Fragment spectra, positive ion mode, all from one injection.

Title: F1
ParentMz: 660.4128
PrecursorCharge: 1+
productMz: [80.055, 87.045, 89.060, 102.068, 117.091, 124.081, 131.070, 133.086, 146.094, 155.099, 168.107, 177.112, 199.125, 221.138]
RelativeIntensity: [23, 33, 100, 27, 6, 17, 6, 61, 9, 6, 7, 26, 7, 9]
label: [null, "C4H7O2+", "C4H9O2+", null, "C6H13O2+", null, "C6H11O3+", "C6H13O3+", null, null, null, "C8H17O4+", null, "C10H21O5+"]
Result: C30H62NO14+; most likely C30H58O14 as [M+NH4]+. No structure assigned. Confidence 0.72. Eluted at 314 s.

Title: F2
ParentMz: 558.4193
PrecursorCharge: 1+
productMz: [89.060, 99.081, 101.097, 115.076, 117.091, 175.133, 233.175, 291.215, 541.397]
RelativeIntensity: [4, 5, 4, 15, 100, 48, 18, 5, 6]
label: ["C4H9O2+", "C6H11O+", "C6H13O+", "C6H11O2+", "C6H13O2+", "C9H19O3+", "C12H25O4+", null, "C27H57O10+"]
Result: [M+NH4]+ of C27H56O10; best candidate, uncertain: PPG (9), CC(O)COC(C)COC(C)COC(C)COC(C)COC(C)COC(C)COC(C)COC(C)CO. Likely class: Organooxygen compounds. Confidence 0.67. Eluted at 317 s.
Possible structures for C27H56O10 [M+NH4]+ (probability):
- 0.67 PPG (9), CC(O)COC(C)COC(C)COC(C)COC(C)COC(C)COC(C)COC(C)COC(C)CO
- 0.33 none of these

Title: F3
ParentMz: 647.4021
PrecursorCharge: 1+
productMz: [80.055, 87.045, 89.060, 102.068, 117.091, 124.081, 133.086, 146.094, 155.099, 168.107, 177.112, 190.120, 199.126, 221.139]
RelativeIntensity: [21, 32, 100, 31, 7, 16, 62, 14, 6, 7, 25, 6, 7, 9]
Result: Fragments with one fitting formula: 89.060 C4H9O2+, 87.045 C4H7O2+. Possible markers: 89.060 (polyethylene glycol unit). Eluted at 315 s.

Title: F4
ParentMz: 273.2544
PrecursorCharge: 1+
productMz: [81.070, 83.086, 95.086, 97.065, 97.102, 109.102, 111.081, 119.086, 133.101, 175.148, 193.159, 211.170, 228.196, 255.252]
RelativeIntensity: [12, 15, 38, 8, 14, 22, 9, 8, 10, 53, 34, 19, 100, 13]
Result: Fragments with one fitting formula: 109.102 C8H13+, 97.102 C7H13+, 95.086 C7H11+, 83.086 C6H11+, 81.070 C6H9+. Eluted at 313 s.

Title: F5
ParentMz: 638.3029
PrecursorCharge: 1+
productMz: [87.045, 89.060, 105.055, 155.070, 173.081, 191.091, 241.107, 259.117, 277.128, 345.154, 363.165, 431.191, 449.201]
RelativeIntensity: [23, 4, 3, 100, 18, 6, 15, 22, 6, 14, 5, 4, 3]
label: ["C4H7O2+", "C4H9O2+", null, "C8H11O3+", "C8H13O4+", "C8H15O5+", "C12H17O5+", "C12H19O6+", "C12H21O7+", "C16H25O8+", "C16H27O9+", null, null]
Result: Likely CC(O)CC(=O)OC(C)CC(=O)OC(C)CC(=O)OC(C)CC(=O)OC(C)CC(=O)OC(C)CC(=O)OC(C)CC(=O)O (C28H44O15, [M+NH4]+). Likely class: Carboxylic acids and derivatives. Confidence 0.75. Eluted at 320 s.
Possible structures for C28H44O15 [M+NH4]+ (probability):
- 0.75 CC(O)CC(=O)OC(C)CC(=O)OC(C)CC(=O)OC(C)CC(=O)OC(C)CC(=O)OC(C)CC(=O)OC(C)CC(=O)O
- 0.25 none of these

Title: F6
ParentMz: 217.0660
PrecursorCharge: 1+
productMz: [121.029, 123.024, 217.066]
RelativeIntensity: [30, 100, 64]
label: ["C7H5O2+", null, "precursor"]
Result: [M+H]+ of C13H9FO2; best candidate, uncertain: 4-fluoro-4'-hydroxybenzophenone, O=C(c1ccc(O)cc1)c1ccc(F)cc1. Likely class: Benzene and substituted derivatives. Confidence 0.53. Eluted at 311 s.
Possible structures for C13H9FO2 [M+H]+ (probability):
- 0.53 4-fluoro-4'-hydroxybenzophenone, O=C(c1ccc(O)cc1)c1ccc(F)cc1
- 0.09 (3-fluorophenyl)-(4-hydroxyphenyl)methanone, O=C(c1ccc(O)cc1)c1cccc(F)c1
- 0.03 (2-fluorophenyl)-(4-hydroxyphenyl)methanone, O=C(c1ccc(O)cc1)c1ccccc1F
- 0.35 none of these

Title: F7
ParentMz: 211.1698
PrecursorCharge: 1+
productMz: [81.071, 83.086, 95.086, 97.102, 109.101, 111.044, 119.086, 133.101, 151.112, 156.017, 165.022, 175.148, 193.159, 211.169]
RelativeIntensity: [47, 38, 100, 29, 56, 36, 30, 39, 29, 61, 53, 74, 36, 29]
label: ["C6H9+", "C6H11+", "C7H11+", "C7H13+", "C8H13+", "C6H7O2+", null, "C10H13+", "C10H15O+", null, null, "C13H19+", "C13H21O+", "precursor"]
Result: Ion formula probably C13H23O2+. This ion alone may not settle the call. Confidence 0.86. Eluted at 312 s.

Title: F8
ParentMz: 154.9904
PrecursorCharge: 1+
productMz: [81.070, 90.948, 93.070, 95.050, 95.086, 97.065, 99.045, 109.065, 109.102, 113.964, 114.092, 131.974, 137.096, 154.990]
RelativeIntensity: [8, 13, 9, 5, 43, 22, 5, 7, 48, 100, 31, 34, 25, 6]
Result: Probably not a sample metabolite as such: iron adduct ion, FeC4H7N2O+. Confidence 0.92. Eluted at 310 s.

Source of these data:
Acquired on: Q Exactive
Study design: The design appears to include several culture groups (coded 1, 2 and C) with blanks and a pooled QC.
Sample: run type: blank
Study: Non-targeted metabolomics of diatom culture extracts
